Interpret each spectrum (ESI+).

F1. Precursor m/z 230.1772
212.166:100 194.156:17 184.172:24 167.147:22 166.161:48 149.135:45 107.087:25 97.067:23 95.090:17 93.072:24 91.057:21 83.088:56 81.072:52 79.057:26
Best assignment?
Tentative composition C12H24NO3+. A better scan would help confirm this. Some main peaks are unassigned, so the spectrum may be mixed. Eluted at 2.5 min.

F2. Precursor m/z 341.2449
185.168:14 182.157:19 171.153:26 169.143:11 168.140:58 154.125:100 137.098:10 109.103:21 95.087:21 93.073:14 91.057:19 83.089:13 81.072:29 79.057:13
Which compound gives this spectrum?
Tentative composition C18H33N2O4+. A better scan would help confirm this. Some main peaks are unassigned, so the spectrum may be mixed. Eluted at 2.5 min.

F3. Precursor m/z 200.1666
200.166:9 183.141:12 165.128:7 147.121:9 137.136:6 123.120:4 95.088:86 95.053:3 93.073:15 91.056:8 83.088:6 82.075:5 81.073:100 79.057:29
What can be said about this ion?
Tentative composition C11H22NO2+. Some main peaks are unassigned, so the spectrum may be mixed. Eluted at 2.5 min.

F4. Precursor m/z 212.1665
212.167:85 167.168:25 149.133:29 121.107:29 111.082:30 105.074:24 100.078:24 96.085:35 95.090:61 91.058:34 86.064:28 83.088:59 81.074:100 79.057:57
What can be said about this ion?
Small ions: 149.133 C11H17+, 111.082 C7H11O+. Eluted at 2.5 min.

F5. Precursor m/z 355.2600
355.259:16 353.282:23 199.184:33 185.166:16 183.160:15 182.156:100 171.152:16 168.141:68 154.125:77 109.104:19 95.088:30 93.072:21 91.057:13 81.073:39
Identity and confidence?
No confident match or formula. Eluted at 2.5 min.

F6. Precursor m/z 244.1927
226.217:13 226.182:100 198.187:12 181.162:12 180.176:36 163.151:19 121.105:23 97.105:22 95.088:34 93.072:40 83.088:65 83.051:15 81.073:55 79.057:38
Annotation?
Tentative composition C13H26NO3+. A better scan would help confirm this. Some main peaks are unassigned, so the spectrum may be mixed. Eluted at 2.6 min.

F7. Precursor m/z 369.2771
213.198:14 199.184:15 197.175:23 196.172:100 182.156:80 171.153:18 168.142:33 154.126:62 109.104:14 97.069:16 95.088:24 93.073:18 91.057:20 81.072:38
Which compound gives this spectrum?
No confident match or formula. Eluted at 2.6 min.

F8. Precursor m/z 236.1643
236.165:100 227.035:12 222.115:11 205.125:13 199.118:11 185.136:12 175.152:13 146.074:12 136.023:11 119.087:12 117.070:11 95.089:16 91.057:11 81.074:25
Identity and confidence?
Tentative composition C14H22NO2+. Eluted at 2.6 min.

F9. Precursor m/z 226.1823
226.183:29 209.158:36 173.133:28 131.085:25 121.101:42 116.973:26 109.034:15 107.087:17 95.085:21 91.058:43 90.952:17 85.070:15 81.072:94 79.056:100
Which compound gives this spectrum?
Ion formula C13H24NO2+; adduct and structure open. A better scan would help confirm this. Some main peaks are unassigned, so the spectrum may be mixed. Eluted at 2.6 min.

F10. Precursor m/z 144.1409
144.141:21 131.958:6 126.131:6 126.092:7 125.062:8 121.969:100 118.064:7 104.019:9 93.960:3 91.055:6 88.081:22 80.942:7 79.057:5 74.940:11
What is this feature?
Reads as inorganic or metal-containing ion. Estimated probability 0.80. Eluted at 2.6 min.

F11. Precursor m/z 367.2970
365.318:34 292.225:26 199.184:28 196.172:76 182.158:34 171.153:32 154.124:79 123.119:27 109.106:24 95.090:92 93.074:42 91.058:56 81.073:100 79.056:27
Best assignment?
Unknown. Eluted at 2.6 min.

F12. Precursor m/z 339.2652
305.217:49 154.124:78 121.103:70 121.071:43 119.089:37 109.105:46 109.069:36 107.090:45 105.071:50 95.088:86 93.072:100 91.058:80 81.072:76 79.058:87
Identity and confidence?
Small ions: 154.124 C9H16NO+, 105.071 C8H9+. Eluted at 2.6 min.

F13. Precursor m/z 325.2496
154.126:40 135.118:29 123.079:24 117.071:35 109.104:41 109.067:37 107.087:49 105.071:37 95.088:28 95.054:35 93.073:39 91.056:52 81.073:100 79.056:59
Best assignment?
Tentative composition C18H33N2O3+. A better scan would help confirm this. Some main peaks are unassigned, so the spectrum may be mixed. Eluted at 2.6 min.

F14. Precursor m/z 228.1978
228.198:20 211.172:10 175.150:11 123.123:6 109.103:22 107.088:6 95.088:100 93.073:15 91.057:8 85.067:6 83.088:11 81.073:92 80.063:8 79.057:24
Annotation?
Tentative composition C13H26NO2+. A better scan would help confirm this. Some main peaks are unassigned, so the spectrum may be mixed. Eluted at 2.6 min.

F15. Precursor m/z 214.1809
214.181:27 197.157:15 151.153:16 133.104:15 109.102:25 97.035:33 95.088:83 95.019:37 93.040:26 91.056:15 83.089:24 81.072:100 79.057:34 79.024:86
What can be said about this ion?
C12H24NO2+; most likely C12H20O2 as [M+NH4]+. No structure assigned. Some main peaks are unassigned, so the spectrum may be mixed. Eluted at 2.6 min.

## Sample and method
Instrument: maXis
Study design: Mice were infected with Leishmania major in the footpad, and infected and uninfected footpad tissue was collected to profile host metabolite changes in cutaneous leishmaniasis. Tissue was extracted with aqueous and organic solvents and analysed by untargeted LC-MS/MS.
This injection: run type: pooled QC
Study: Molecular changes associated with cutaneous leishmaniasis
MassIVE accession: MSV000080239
